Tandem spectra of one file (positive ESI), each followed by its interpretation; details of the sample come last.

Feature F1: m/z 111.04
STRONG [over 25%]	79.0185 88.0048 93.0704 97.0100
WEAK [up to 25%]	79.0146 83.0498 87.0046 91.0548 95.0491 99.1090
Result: Unassigned. Eluted at 4.4 min.

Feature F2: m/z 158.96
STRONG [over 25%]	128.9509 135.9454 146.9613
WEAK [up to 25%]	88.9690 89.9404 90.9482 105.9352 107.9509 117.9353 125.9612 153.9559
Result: Reads as inorganic or metal-containing ion. (p = 0.80). Eluted at 4.1 min.

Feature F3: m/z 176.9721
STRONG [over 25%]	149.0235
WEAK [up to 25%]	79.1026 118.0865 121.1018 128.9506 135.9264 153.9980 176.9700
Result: Unknown. Eluted at 3.9 min.

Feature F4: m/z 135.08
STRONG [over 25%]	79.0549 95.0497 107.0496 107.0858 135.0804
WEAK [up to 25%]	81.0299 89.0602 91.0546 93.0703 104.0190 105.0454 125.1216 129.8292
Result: Fragments with one fitting formula: 107.0858 C8H11+, 93.0703 C7H9+, 91.0546 C7H7+, 79.0549 C6H7+. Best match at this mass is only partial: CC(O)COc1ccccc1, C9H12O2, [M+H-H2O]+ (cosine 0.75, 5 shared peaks). Eluted at 4.1 min.

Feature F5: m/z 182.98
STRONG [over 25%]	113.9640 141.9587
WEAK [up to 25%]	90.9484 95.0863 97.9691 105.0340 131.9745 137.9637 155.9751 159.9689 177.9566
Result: Reads as inorganic or metal-containing ion. (p = 0.80). Eluted at 4.2 min.

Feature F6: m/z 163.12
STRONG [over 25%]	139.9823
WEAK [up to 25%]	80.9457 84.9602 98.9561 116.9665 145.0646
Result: Reads as inorganic or metal-containing ion. (p = 0.80). Eluted at 4.6 min.

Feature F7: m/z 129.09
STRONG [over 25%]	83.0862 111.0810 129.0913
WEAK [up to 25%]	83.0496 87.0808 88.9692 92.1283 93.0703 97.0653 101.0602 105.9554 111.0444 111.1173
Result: Fragments with one fitting formula: 83.0862 C6H11+. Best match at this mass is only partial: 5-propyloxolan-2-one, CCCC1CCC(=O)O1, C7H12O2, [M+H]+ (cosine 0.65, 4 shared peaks). Eluted at 4.4 min.

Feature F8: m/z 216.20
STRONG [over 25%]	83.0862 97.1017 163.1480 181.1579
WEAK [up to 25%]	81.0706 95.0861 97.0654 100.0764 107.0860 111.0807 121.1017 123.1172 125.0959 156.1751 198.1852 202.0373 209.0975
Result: Unassigned. Eluted at 4.4 min.

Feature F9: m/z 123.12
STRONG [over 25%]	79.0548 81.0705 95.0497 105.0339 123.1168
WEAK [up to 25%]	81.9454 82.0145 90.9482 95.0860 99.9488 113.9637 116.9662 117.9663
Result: Unknown. Eluted at 4.1 min.

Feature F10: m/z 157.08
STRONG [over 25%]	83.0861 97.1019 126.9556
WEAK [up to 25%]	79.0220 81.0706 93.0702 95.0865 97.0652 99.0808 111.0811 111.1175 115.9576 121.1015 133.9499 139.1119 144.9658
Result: Fragments with one fitting formula: 121.1015 C9H13+, 97.1019 C7H13+, 95.0865 C7H11+, 93.0702 C7H9+, 83.0861 C6H11+, 81.0706 C6H9+. Eluted at 4.3 min.

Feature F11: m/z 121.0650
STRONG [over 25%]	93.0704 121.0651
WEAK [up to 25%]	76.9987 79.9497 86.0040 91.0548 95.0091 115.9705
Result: Fragments with one fitting formula: 93.0704 C7H9+, 91.0548 C7H7+. Eluted at 4.6 min.

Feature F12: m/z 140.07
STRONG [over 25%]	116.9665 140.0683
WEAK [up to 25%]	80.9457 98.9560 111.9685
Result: Reads as inorganic or metal-containing ion. (p = 0.80). Eluted at 4.3 min.

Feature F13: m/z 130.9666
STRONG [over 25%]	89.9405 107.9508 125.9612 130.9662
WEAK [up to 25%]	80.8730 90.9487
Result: Reads as inorganic or metal-containing ion. (p = 0.80). Eluted at 4.5 min.

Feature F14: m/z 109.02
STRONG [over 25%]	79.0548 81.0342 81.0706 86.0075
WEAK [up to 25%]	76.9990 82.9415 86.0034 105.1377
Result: No confident match or formula. Eluted at 4.1 min.

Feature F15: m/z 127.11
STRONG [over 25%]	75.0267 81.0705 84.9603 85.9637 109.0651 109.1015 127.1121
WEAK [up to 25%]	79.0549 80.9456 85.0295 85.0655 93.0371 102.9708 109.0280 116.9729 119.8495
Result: Fragments with one fitting formula: 81.0705 C6H9+. Eluted at 4.6 min.

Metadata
MS platform: Q Exactive
Preparation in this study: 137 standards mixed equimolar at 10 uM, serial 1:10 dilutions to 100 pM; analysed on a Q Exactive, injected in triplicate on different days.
Method: Q Exactive
Run type: standard
Dose: 10 nM
Material: mixture of 137 standard compounds
Project: 137 Standarts QE No Background
Tags: Calibration Curve, 137 Standards
